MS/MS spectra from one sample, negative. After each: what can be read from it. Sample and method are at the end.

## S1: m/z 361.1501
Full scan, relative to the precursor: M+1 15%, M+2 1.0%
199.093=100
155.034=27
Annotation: Ion formula C16H25O9-; adduct and structure open. This scan alone may not settle the call. Some main peaks are unassigned, so the spectrum may be mixed. Eluted at 40.1 min. Collision energy 35.

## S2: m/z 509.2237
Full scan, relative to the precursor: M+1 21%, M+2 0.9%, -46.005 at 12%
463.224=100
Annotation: Best ion formula, uncertain: C22H37O13-. Eluted at 40.1 min. Collision energy 35.

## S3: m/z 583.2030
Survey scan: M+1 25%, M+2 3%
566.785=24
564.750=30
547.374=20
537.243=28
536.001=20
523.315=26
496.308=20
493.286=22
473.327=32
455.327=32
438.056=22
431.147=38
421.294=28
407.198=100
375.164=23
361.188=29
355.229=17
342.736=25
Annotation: Best ion formula, uncertain: C27H35O14-. This scan alone may not settle the call. Some main peaks are unassigned, so the spectrum may be mixed. Eluted at 40.1 min. Collision energy 35.

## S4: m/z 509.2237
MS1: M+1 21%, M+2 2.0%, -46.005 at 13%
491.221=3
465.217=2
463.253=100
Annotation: Ion formula C22H37O13-; adduct and structure open. This scan alone may not settle the call. Some main peaks are unassigned, so the spectrum may be mixed. Eluted at 40.2 min. Collision energy 35.

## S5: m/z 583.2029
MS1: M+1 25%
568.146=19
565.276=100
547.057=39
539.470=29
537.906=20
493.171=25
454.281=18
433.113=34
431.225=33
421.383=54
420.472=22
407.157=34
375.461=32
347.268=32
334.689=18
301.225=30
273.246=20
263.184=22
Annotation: Best ion formula, uncertain: C27H35O14-. Some main peaks are unassigned, so the spectrum may be mixed. Eluted at 40.2 min. Collision energy 35.

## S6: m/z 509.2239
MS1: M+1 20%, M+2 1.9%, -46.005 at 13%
491.247=5
490.532=2
465.303=5
463.219=100 "C21H35O11- loss of CH2O2"
Annotation: Best ion formula, uncertain: C22H37O13-. Confidence 0.70. Eluted at 40.2 min. Collision energy 35.

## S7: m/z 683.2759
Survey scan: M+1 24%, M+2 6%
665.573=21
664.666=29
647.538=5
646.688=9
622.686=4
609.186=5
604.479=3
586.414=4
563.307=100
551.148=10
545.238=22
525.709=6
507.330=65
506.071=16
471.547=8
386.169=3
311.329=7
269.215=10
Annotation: Candidate ion formulas, none certain: C27H48N4O12PS- (score 0.31, explains 51%). Eluted at 40.3 min. Collision energy 35.

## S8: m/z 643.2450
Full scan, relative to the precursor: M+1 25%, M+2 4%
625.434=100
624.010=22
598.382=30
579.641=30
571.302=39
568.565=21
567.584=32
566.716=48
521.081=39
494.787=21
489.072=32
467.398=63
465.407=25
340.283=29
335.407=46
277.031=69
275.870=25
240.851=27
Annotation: Best ion formula, uncertain: C26H43O18-. Some main peaks are unassigned, so the spectrum may be mixed. Eluted at 40.3 min. Collision energy 35.

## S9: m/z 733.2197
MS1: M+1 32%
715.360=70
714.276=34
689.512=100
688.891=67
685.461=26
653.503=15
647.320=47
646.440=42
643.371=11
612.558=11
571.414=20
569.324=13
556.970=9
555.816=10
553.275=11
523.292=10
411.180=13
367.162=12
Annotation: Best ion formula, uncertain: C31H41O20-. This scan alone may not settle the call. Some main peaks are unassigned, so the spectrum may be mixed. Eluted at 40.5 min. Collision energy 35.

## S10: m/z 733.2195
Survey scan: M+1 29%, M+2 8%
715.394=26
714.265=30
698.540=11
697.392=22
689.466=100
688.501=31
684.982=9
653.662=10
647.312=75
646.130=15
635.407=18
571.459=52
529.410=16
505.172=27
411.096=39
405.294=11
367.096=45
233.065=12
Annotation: Best ion formula, uncertain: C31H41O20-. Some main peaks are unassigned, so the spectrum may be mixed. Eluted at 40.5 min. Collision energy 35.

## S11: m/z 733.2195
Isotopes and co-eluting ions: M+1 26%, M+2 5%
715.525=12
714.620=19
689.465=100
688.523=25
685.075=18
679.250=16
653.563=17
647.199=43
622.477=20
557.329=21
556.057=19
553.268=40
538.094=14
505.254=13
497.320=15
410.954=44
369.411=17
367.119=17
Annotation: Best ion formula, uncertain: C31H41O20-. Some main peaks are unassigned, so the spectrum may be mixed. Eluted at 40.6 min. Collision energy 35.

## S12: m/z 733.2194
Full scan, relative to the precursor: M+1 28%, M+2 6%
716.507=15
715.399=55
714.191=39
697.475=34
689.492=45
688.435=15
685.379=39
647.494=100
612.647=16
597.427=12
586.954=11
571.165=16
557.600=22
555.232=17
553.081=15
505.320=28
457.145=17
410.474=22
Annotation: Best ion formula, uncertain: C31H41O20-. Some main peaks are unassigned, so the spectrum may be mixed. Eluted at 40.6 min. Collision energy 35.

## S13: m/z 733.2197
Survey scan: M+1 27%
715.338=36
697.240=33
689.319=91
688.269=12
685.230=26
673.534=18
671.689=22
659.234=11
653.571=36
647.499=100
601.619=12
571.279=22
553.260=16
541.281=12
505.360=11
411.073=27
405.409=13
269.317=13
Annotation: Best ion formula, uncertain: C31H41O20-. This scan alone may not settle the call. Some main peaks are unassigned, so the spectrum may be mixed. Eluted at 40.6 min. Collision energy 35.

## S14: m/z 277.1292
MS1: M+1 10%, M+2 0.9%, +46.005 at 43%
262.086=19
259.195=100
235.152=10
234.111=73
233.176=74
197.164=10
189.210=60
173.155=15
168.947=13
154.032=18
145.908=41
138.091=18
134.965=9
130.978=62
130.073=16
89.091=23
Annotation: Mass differences fit HPO3 to 197.164. Eluted at 40.7 min. Collision energy 35.

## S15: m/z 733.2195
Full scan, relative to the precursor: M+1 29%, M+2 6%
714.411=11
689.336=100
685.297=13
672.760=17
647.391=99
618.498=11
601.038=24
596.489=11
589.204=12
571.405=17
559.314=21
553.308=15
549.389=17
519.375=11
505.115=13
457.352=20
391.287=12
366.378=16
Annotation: Best ion formula, uncertain: C31H41O20-. Some main peaks are unassigned, so the spectrum may be mixed. Eluted at 40.7 min. Collision energy 35.

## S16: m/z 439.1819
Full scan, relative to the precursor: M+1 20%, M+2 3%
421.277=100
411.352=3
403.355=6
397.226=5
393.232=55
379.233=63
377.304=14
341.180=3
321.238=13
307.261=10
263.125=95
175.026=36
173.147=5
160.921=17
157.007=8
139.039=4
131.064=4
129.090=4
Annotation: Best ion formula, uncertain: C18H31O12-. Some main peaks are unassigned, so the spectrum may be mixed. Eluted at 40.9 min. Collision energy 35.

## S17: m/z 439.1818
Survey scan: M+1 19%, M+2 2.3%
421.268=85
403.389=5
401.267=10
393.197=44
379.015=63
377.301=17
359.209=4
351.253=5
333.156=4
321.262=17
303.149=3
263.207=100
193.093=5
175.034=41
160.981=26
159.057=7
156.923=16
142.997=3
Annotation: Best ion formula, uncertain: C18H31O12-. This scan alone may not settle the call. Some main peaks are unassigned, so the spectrum may be mixed. Eluted at 40.9 min. Collision energy 35.

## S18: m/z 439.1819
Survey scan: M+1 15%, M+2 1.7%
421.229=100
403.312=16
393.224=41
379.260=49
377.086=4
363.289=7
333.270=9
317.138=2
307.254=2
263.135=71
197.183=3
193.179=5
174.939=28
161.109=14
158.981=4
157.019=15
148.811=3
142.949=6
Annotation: Best ion formula, uncertain: C18H31O12-. This scan alone may not settle the call. Some main peaks are unassigned, so the spectrum may be mixed. Eluted at 40.9 min. Collision energy 35.

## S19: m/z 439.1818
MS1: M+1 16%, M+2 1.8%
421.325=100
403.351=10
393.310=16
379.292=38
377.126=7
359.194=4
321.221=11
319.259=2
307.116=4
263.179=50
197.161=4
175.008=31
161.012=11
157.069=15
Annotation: Best ion formula, uncertain: C18H31O12-. This scan alone may not settle the call. Some main peaks are unassigned, so the spectrum may be mixed. Eluted at 41.0 min. Collision energy 35.

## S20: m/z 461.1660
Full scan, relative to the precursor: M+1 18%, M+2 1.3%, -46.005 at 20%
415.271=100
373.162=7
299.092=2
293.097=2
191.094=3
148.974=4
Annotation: Best ion formula, uncertain: C18H30NaO12-. This ion alone may not settle the call. Some main peaks are unassigned, so the spectrum may be mixed. Eluted at 41.0 min. Collision energy 35.

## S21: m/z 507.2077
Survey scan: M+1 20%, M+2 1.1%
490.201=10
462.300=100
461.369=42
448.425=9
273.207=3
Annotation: Best ion formula, uncertain: C22H35O13-. This scan alone may not settle the call. Some main peaks are unassigned, so the spectrum may be mixed. Eluted at 41.0 min. Collision energy 35.

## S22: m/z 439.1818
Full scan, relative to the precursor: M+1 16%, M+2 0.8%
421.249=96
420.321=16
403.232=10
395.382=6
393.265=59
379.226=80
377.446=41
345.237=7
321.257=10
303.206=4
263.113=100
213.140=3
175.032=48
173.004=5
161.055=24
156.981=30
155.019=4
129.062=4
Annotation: Best ion formula, uncertain: C18H31O12-. Some main peaks are unassigned, so the spectrum may be mixed. Eluted at 41.0 min. Collision energy 35.

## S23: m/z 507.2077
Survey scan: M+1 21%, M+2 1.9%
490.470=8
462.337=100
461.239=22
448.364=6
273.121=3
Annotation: Best ion formula, uncertain: C22H35O13-. This scan alone may not settle the call. Some main peaks are unassigned, so the spectrum may be mixed. Eluted at 41.0 min. Collision energy 35.

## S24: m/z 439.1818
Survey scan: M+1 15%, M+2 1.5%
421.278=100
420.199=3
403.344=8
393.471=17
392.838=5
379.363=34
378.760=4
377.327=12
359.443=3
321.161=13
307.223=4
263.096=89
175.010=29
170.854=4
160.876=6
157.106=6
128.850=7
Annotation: Best ion formula, uncertain: C18H31O12-. This scan alone may not settle the call. Some main peaks are unassigned, so the spectrum may be mixed. Eluted at 41.0 min. Collision energy 35.

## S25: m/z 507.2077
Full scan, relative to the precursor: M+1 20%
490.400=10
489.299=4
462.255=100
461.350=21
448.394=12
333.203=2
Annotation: Best ion formula, uncertain: C22H35O13-. This scan alone may not settle the call. Some main peaks are unassigned, so the spectrum may be mixed. Eluted at 41.0 min. Collision energy 35.

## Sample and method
Listed for the study as a whole: Petroselinum crispum, blank sample
Instrument: LTQ-FT (Thermo Fisher Scientific)
Sample: tissue: shoot; cultivar: Paramount; organism: Petroselinum crispum; treatment: cultivation shelf grown
Data set: LC-MS analysis of parsley
